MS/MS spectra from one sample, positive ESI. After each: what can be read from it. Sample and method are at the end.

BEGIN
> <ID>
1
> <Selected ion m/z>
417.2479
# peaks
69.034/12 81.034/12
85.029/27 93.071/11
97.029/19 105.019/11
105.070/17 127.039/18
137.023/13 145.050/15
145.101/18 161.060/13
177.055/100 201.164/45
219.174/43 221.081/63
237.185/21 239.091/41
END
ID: Ion formula probably C21H37O8+. CE 27.5.
Peak assignments: m/z 69.034 C4H5O+; m/z 81.034 C5H5O+; m/z 85.029 C4H5O2+; m/z 93.071 C7H9+; m/z 97.029 C5H5O2+; m/z 105.019 C3H5O4+; m/z 105.070 C8H9+; m/z 127.039 C6H7O3+; m/z 137.023 C7H5O3+; m/z 145.050 C6H9O4+; m/z 145.101 C11H13+; m/z 161.060 C10H9O2+; m/z 177.055 C10H9O3+; m/z 201.164 C15H21+; m/z 219.174 C15H23O+; m/z 221.081 C12H13O4+; m/z 237.185 C15H25O2+

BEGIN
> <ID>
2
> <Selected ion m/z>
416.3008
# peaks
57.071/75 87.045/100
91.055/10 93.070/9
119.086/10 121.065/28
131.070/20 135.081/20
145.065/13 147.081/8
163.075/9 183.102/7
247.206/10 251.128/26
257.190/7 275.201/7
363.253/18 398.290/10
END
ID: Ion formula probably C22H42NO6+. CE 27.5.
Peak assignments: m/z 57.071 C4H9+; m/z 87.045 C4H7O2+; m/z 91.055 C7H7+; m/z 93.070 C7H9+; m/z 119.086 C9H11+; m/z 121.065 C8H9O+; m/z 131.070 C6H11O3+; m/z 135.081 C9H11O+; m/z 145.065 C10H9O+; m/z 147.081 C10H11O+; m/z 163.075 C10H11O2+; m/z 183.102 C10H15O3+; m/z 363.253 C22H35O4+ loss of 2 H2O + NH3; m/z 398.290 C22H40NO5+ loss of H2O

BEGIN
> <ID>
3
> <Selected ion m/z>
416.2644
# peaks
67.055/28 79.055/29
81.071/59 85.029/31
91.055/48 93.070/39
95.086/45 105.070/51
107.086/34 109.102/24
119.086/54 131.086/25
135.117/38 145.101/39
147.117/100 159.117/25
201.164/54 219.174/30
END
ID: C21H38NO7+; most likely C21H34O7 as [M+NH4]+. No structure assigned. CE 27.5.
Peak assignments: m/z 67.055 C5H7+; m/z 79.055 C6H7+; m/z 81.071 C6H9+; m/z 85.029 C4H5O2+; m/z 91.055 C7H7+; m/z 93.070 C7H9+; m/z 95.086 C7H11+; m/z 105.070 C8H9+; m/z 107.086 C8H11+; m/z 109.102 C8H13+; m/z 119.086 C9H11+; m/z 131.086 C10H11+; m/z 135.117 C10H15+; m/z 145.101 C11H13+; m/z 147.117 C11H15+; m/z 159.117 C12H15+; m/z 201.164 C15H21+; m/z 219.174 C15H23O+

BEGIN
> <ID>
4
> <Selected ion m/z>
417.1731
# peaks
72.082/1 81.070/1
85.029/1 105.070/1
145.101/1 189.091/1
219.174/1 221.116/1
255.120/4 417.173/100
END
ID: Precursor loses C6H10O5 to 255.120. Fragments with one fitting formula: 105.070 C8H9+, 81.070 C6H9+. CE 27.5.

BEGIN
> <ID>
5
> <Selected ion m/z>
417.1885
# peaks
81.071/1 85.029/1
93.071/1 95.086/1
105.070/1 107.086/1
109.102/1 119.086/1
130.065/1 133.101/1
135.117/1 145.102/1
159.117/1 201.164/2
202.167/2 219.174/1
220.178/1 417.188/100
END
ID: Ion formula probably C21H30NaO7+. CE 27.5.
Peak assignments: m/z 81.071 C6H9+; m/z 85.029 C4H5O2+; m/z 93.071 C7H9+; m/z 95.086 C7H11+; m/z 105.070 C8H9+; m/z 107.086 C8H11+; m/z 109.102 C8H13+; m/z 119.086 C9H11+; m/z 133.101 C10H13+; m/z 135.117 C10H15+; m/z 145.102 C11H13+; m/z 159.117 C12H15+; m/z 201.164 C15H21+; m/z 219.174 C15H23O+; m/z 417.188 C21H30NaO7+ (precursor)

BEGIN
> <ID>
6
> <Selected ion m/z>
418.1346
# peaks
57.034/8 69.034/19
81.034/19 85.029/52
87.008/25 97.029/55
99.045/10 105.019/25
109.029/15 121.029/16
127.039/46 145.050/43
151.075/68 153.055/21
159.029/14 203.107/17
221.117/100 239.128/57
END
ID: C17H24NO11+; most likely C17H20O11 as [M+NH4]+. No structure assigned. CE 27.5.
Peak assignments: m/z 57.034 C3H5O+; m/z 69.034 C4H5O+; m/z 81.034 C5H5O+; m/z 85.029 C4H5O2+; m/z 87.008 C3H3O3+; m/z 97.029 C5H5O2+; m/z 99.045 C5H7O2+; m/z 105.019 C3H5O4+; m/z 109.029 C6H5O2+; m/z 121.029 C7H5O2+; m/z 127.039 C6H7O3+; m/z 145.050 C6H9O4+; m/z 151.075 C9H11O2+; m/z 153.055 C8H9O3+; m/z 159.029 C6H7O5+; m/z 203.107 C13H15O2+; m/z 221.117 C13H17O3+; m/z 239.128 C13H19O4+

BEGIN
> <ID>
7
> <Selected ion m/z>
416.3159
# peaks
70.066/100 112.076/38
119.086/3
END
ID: C26H42NO3+; most likely C26H41NO3 as [M+H]+. No structure assigned. CE 27.5.
Peak assignments: m/z 70.066 C4H8N+; m/z 112.076 C6H10NO+
Structure candidates for C26H41NO3 [M+H]+, most likely first: O=C(O)C1CCCN1C(=O)CCCCCCCCCCCCCCc1ccccc1 (in silico) 0.07; dodecyl 1-(3-phenylpropanoyl)pyrrolidine-2-carboxylate, CCCCCCCCCCCCOC(=O)C1CCCN1C(=O)CCc1ccccc1 0.05; other 0.88

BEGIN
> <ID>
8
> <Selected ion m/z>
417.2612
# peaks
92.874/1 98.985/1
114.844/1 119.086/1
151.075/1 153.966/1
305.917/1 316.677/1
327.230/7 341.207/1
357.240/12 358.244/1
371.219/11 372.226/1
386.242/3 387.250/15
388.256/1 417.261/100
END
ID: Ion formula probably C23H38NaO5+. CE 27.5.
Peak assignments: m/z 119.086 C9H11+; m/z 151.075 C9H11O2+; m/z 327.230 C20H32NaO2+ loss of C3H6O3; m/z 357.240 C21H34NaO3+ loss of C2H4O2; m/z 371.219 C21H32NaO4+ loss of C2H6O; m/z 386.242 C22H35NaO4+•; m/z 387.250 C22H36NaO4+ loss of CH2O; m/z 417.261 C23H38NaO5+ (precursor)

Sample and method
Organism listed for the study: Ardisia japonica
Instrument: Q Exactive
Dataset: Reference metabolome of Ardisia japonica, several tissues, redundant spectra removed
